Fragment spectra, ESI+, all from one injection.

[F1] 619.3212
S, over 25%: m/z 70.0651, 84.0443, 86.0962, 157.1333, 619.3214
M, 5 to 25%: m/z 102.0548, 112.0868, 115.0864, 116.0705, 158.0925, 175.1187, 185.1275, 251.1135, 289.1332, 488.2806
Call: Low-mass fragments fit 157.1333 C8H17N2O+, 116.0705 C5H10NO2+, 115.0864 C5H11N2O+, 112.0868 C5H10N3+, 102.0548 C4H8NO2+, 86.0962 C5H12N+, 84.0443 C4H6NO+, 70.0651 C4H8N+. Commonly read as 86.0962 (leucine or isoleucine immonium), 84.0443 (glutamate or glutamine fragment), 70.0651 (proline immonium), though other structures fit. No formula scored well. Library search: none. Eluted at 57 s.

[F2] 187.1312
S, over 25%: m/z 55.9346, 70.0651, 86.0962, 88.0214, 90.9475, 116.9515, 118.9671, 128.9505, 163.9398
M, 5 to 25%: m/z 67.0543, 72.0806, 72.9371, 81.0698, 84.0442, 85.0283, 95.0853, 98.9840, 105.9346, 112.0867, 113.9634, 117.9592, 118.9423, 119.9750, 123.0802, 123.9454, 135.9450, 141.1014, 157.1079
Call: Low-mass fragments fit 157.1079 C6H13N4O+, 112.0867 C5H10N3+, 95.0853 C7H11+, 85.0283 C4H5O2+, 81.0698 C6H9+, 67.0543 C5H7+. No formula scored well. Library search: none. Eluted at 90 s.

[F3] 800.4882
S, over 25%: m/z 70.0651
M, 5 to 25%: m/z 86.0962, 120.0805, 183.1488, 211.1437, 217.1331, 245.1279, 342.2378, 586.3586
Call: Low-mass fragments fit 120.0805 C8H10N+, 86.0962 C5H12N+, 70.0651 C4H8N+. Commonly read as 86.0962 (leucine or isoleucine immonium), 70.0651 (proline immonium), though other structures fit. No formula scored well. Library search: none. Eluted at 153 s.

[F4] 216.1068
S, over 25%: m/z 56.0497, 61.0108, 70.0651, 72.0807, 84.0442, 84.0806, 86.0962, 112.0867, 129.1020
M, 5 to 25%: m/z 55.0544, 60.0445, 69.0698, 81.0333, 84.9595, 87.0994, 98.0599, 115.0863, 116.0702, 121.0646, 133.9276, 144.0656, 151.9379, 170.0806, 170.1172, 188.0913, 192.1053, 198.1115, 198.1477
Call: Low-mass fragments fit 170.1172 C9H16NO2+, 116.0702 C5H10NO2+, 98.0599 C5H8NO+, 86.0962 C5H12N+, 84.0806 C5H10N+, 84.0442 C4H6NO+, 81.0333 C5H5O+, 72.0807 C4H10N+, 70.0651 C4H8N+, 69.0698 C5H9+, 60.0445 C2H6NO+, 56.0497 C3H6N+, 55.0544 C4H7+. Commonly read as 86.0962 (leucine or isoleucine immonium), 84.0806 (lysine or pipecolate immonium), 84.0442 (glutamate or glutamine fragment), though other structures fit. No formula scored well. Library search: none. Eluted at 43 s.

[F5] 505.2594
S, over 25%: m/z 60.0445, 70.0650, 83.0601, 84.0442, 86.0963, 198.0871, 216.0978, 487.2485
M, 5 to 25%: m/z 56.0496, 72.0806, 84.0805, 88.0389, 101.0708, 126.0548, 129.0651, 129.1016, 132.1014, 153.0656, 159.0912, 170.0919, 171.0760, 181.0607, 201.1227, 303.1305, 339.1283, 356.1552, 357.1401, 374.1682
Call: Ion C20H37N6O9+, likely [M+H]+ of C20H36N6O9; structure open. A better scan would help confirm this. Eluted at 70 s.
Ranked candidates for C20H36N6O9 [M+H]+: CC(C)CC(NC(=O)C(C)NC(=O)C(CO)NC(=O)C(CO)NC(=O)C(N)CCC(N)=O)C(=O)O (in silico): 0.12; not listed: 0.88
Annotated peaks: 487.2485 C20H35N6O8+; 357.1401 C14H21N4O7+; 356.1552 C14H22N5O6+; 303.1305 C13H21NO7+•; 216.0978 C8H14N3O4+; 201.1227 C9H17N2O3+; 198.0871 C8H12N3O3+; 181.0607 C8H9N2O3+; 171.0760 C7H11N2O3+; 170.0919 C7H12N3O2+; 159.0912 C10H11N2+; 153.0656 C7H9N2O2+; 132.1014 C6H14NO2+; 129.1016 C6H13N2O+; 129.0651 C5H9N2O2+; 126.0548 C6H8NO2+; 101.0708 C4H9N2O+; 88.0389 C3H6NO2+; 86.0963 C5H12N+; 84.0805 C5H10N+; 84.0442 C4H6NO+; 83.0601 C4H7N2+; 72.0806 C4H10N+; 70.0650 C4H8N+; 60.0445 C2H6NO+; 56.0496 C3H6N+

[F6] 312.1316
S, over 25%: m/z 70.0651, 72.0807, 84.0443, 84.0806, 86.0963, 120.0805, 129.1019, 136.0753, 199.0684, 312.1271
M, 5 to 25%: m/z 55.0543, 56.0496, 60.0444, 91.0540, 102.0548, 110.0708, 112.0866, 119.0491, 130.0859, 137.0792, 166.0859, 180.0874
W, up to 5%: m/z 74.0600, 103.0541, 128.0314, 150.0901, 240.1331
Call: Low-mass fragments fit 136.0753 C8H10NO+, 130.0859 C6H12NO2+, 129.1019 C6H13N2O+, 120.0805 C8H10N+, 112.0866 C5H10N3+, 110.0708 C5H8N3+, 102.0548 C4H8NO2+, 91.0540 C7H7+, 86.0963 C5H12N+, 84.0806 C5H10N+, 84.0443 C4H6NO+, 72.0807 C4H10N+, 70.0651 C4H8N+, 60.0444 C2H6NO+, 56.0496 C3H6N+, 55.0543 C4H7+. Commonly read as 136.0753 (tyrosine immonium), 120.0805 (phenylalanine immonium), 110.0708 (histidine immonium), though other structures fit. No formula scored well. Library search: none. Eluted at 35 s.

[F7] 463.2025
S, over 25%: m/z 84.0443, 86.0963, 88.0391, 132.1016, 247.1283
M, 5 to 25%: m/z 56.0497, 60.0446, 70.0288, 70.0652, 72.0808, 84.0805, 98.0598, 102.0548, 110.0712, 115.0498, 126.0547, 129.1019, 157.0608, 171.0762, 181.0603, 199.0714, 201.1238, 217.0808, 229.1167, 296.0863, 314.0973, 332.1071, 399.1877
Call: Ion C18H31N4O10+, likely [M+H]+ of C18H30N4O10; structure open. Likely class: Polypeptides. Eluted at 59 s.
Ranked candidates for C18H30N4O10 [M+H]+: Asp-Leu-Thr-Asp, CC(C)CC(NC(=O)C(N)CC(=O)O)C(=O)NC(C(=O)NC(CC(=O)O)C(=O)O)C(C)O: 0.12; CC(C)CC(N)C(=O)NC(CC(=O)O)C(=O)NC(C(=O)NC(CC(=O)O)C(=O)O)C(C)O (in silico): 0.09; not listed: 0.79
Annotated peaks: 399.1877 C17H27N4O7+; 332.1071 C12H18N3O8+; 314.0973 C12H16N3O7+; 247.1283 C10H19N2O5+; 217.0808 C8H13N2O5+; 201.1238 C9H17N2O3+; 199.0714 C8H11N2O4+; 181.0603 C8H9N2O3+; 171.0762 C7H11N2O3+; 157.0608 C6H9N2O3+; 132.1016 C6H14NO2+; 129.1019 C6H13N2O+; 126.0547 C6H8NO2+; 115.0498 C4H7N2O2+; 110.0712 C5H8N3+; 102.0548 C4H8NO2+; 98.0598 C5H8NO+; 88.0391 C3H6NO2+; 86.0963 C5H12N+; 84.0805 C5H10N+; 84.0443 C4H6NO+; 72.0808 C4H10N+; 70.0652 C4H8N+; 70.0288 C3H4NO+; 60.0446 C2H6NO+; 56.0497 C3H6N+

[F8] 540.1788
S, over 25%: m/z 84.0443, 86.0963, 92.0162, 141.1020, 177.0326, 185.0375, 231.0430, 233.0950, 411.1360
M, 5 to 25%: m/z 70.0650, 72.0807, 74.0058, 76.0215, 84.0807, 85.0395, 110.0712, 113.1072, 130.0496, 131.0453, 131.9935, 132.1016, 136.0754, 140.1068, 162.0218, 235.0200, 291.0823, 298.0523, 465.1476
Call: Neutral losses: C2H5NO2 to 465.1476, C5H7NO3 to 411.1360. Low-mass fragments fit 141.1020 C7H13N2O+, 140.1068 C8H14NO+, 136.0754 C8H10NO+, 132.1016 C6H14NO2+, 130.0496 C5H8NO3+, 113.1072 C6H13N2+, 110.0712 C5H8N3+, 86.0963 C5H12N+, 85.0395 C3H5N2O+, 84.0807 C5H10N+, 84.0443 C4H6NO+, 72.0807 C4H10N+, 70.0650 C4H8N+. Commonly read as 86.0963 (leucine or isoleucine immonium), 84.0443 (glutamate or glutamine fragment), though other structures fit. Formula candidates: C27H30N3O7S+ (score 0.27, explains 96%). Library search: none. Eluted at 48 s.

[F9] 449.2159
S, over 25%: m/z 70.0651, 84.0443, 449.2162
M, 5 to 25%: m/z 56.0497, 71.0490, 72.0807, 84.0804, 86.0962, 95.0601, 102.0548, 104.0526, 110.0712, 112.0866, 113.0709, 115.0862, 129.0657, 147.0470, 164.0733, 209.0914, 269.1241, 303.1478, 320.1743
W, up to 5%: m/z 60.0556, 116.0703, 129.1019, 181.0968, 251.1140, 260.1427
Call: Neutral losses: C5H7NO3 to 320.1743. Low-mass fragments fit 129.1019 C6H13N2O+, 129.0657 C5H9N2O2+, 116.0703 C5H10NO2+, 115.0862 C5H11N2O+, 113.0709 C5H9N2O+, 112.0866 C5H10N3+, 110.0712 C5H8N3+, 102.0548 C4H8NO2+, 95.0601 C5H7N2+, 86.0962 C5H12N+, 84.0804 C5H10N+, 84.0443 C4H6NO+, 72.0807 C4H10N+, 71.0490 C4H7O+, 70.0651 C4H8N+, 56.0497 C3H6N+. Commonly read as 86.0962 (leucine or isoleucine immonium), 84.0443 (glutamate or glutamine fragment), 70.0651 (proline immonium), though other structures fit. Formula candidates: C25H29N4O4+ (score 0.23, explains 86%). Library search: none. Eluted at 43 s.

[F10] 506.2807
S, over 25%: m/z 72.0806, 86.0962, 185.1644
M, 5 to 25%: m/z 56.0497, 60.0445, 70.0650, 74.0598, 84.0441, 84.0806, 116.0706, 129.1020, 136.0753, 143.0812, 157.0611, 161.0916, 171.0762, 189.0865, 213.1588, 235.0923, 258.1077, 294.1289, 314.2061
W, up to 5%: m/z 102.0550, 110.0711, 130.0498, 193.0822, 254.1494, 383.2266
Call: Tentative composition C21H40N5O9+. Eluted at 54 s.
Annotated peaks: 314.2061 C15H28N3O4+; 294.1289 C10H20N3O7+; 258.1077 C10H16N3O5+; 254.1494 C12H20N3O3+; 235.0923 C8H15N2O6+; 213.1588 C11H21N2O2+; 193.0822 C6H13N2O5+; 189.0865 C7H13N2O4+; 185.1644 C10H21N2O+; 171.0762 C7H11N2O3+; 161.0916 C6H13N2O3+; 157.0611 C6H9N2O3+; 143.0812 C6H11N2O2+; 136.0753 C8H10NO+; 130.0498 C5H8NO3+; 129.1020 C6H13N2O+; 116.0706 C5H10NO2+; 110.0711 C5H8N3+; 102.0550 C4H8NO2+; 86.0962 C5H12N+; 84.0806 C5H10N+; 84.0441 C4H6NO+; 74.0598 C3H8NO+; 72.0806 C4H10N+; 70.0650 C4H8N+; 60.0445 C2H6NO+; 56.0497 C3H6N+

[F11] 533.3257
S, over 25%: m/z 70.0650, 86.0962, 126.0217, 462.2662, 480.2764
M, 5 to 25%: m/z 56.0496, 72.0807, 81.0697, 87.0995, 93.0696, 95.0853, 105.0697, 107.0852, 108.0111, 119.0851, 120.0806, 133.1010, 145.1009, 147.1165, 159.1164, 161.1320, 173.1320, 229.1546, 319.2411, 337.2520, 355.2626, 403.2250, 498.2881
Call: Tentatively taurohyocholic acid, CC(CCC(=O)NCCS(=O)(=O)O)C1CCC2C3C(O)C(O)C4CC(O)CCC4(C)C3CCC12C or a related isomer (C26H45NO7S, [M+NH4]+). Likely class: Steroids and steroid derivatives. Eluted at 154 s.
Ranked candidates for C26H45NO7S [M+NH4]+: CC(CCC(=O)NCCS(=O)(=O)O)C1CCC2C3(O)CCC4CC(O)CCC4(C)C3CC(O)C12C: 0.13; CC1CC(O)CC2CC(O)C3C(CC(O)C4(C)C(C(C)CCC(=O)NCCS(=O)(=O)O)CCC34)C12: 0.05; taurohyocholic acid, CC(CCC(=O)NCCS(=O)(=O)O)C1CCC2C3C(O)C(O)C4CC(O)CCC4(C)C3CCC12C: 0.04; CC(CCC(=O)NCCS(=O)(=O)O)C1CCC2(O)C3C(O)CC4CC(O)CCC4(C)C3CCC12C: 0.03; not listed: 0.75
Annotated peaks: 498.2881 C26H44NO6S+; 480.2764 C26H42NO5S+; 462.2662 C26H40NO4S+; 403.2250 C19H35N2O5S+; 355.2626 C24H35O2+; 229.1546 C11H21N2O3+; 173.1320 C13H17+; 161.1320 C12H17+; 159.1164 C12H15+; 147.1165 C11H15+; 145.1009 C11H13+; 133.1010 C10H13+; 126.0217 C2H8NO3S+; 120.0806 C8H10N+; 119.0851 C9H11+; 108.0111 C2H6NO2S+; 107.0852 C8H11+; 105.0697 C8H9+; 95.0853 C7H11+; 93.0696 C7H9+; 86.0962 C5H12N+; 81.0697 C6H9+; 72.0807 C4H10N+; 70.0650 C4H8N+; 56.0496 C3H6N+

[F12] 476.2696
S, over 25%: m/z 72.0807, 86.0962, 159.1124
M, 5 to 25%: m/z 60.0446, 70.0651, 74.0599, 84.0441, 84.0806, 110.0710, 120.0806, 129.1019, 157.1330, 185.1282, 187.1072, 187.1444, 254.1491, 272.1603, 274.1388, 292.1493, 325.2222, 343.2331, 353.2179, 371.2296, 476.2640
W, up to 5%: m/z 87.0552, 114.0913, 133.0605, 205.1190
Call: Tentative composition C20H38N5O8+. Eluted at 113 s.
Annotated peaks: 353.2179 C17H29N4O4+; 343.2331 C16H31N4O4+; 292.1493 C11H22N3O6+; 274.1388 C11H20N3O5+; 272.1603 C12H22N3O4+; 254.1491 C12H20N3O3+; 187.1444 C9H19N2O2+; 187.1072 C8H15N2O3+; 185.1282 C9H17N2O2+; 159.1124 C7H15N2O2+; 157.1330 C8H17N2O+; 133.0605 C4H9N2O3+; 129.1019 C6H13N2O+; 120.0806 C8H10N+; 114.0913 C6H12NO+; 110.0710 C5H8N3+; 87.0552 C3H7N2O+; 86.0962 C5H12N+; 84.0806 C5H10N+; 84.0441 C4H6NO+; 74.0599 C3H8NO+; 72.0807 C4H10N+; 70.0651 C4H8N+; 60.0446 C2H6NO+

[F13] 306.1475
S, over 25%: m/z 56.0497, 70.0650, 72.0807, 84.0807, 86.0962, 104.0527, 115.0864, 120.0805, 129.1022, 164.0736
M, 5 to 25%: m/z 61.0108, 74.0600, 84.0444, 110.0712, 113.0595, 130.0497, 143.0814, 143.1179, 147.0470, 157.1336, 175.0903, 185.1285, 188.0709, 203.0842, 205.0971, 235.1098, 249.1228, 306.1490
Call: Ion C12H24N3O4S+, likely [M+H]+ of C12H23N3O4S; structure open. Likely class: Carboxylic acids and derivatives. Eluted at 65 s.
Annotated peaks: 306.1490 C12H24N3O4S+ (precursor); 235.1098 C9H19N2O3S+; 205.0971 C11H13N2O2+; 203.0842 C8H15N2O2S+; 185.1285 C9H17N2O2+; 175.0903 C7H15N2OS+; 164.0736 C6H14NO2S+; 157.1336 C8H17N2O+; 147.0470 C6H11O2S+; 143.1179 C7H15N2O+; 143.0814 C6H11N2O2+; 130.0497 C5H8NO3+; 129.1022 C6H13N2O+; 120.0805 C8H10N+; 115.0864 C5H11N2O+; 113.0595 C6H9O2+; 110.0712 C5H8N3+; 104.0527 C4H10NS+; 86.0962 C5H12N+; 84.0807 C5H10N+; 84.0444 C4H6NO+; 74.0600 C3H8NO+; 72.0807 C4H10N+; 70.0650 C4H8N+; 61.0108 C2H5S+; 56.0497 C3H6N+

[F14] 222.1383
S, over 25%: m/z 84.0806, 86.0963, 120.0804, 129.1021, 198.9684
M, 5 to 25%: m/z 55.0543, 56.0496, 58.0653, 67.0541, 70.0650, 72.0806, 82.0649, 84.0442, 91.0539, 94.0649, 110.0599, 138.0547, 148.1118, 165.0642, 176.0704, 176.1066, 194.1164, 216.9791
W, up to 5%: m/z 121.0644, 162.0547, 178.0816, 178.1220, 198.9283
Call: Low-mass fragments fit 129.1021 C6H13N2O+, 86.0963 C5H12N+, 84.0806 C5H10N+, 72.0806 C4H10N+, 70.0650 C4H8N+, 58.0653 C3H8N+, 56.0496 C3H6N+, 55.0543 C4H7+. Commonly read as 86.0963 (leucine or isoleucine immonium), 84.0806 (lysine or pipecolate immonium), 70.0650 (proline immonium), though other structures fit. No formula scored well. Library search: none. Eluted at 82 s.

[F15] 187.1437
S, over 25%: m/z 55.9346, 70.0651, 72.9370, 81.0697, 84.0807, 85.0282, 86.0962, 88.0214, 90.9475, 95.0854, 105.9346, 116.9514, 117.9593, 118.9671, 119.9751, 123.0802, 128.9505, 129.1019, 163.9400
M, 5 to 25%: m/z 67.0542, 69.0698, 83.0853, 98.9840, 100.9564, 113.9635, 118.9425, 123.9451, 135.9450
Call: Tentative composition C9H19N2O2+. Some main peaks are unassigned, so the spectrum may be mixed. Eluted at 109 s.

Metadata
Organism or sample type: Mus musculus
Instrument: Q Exactive
Run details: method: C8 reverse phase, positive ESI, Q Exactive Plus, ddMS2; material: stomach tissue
Project: Mice GIMap Stomach Positive
Accession: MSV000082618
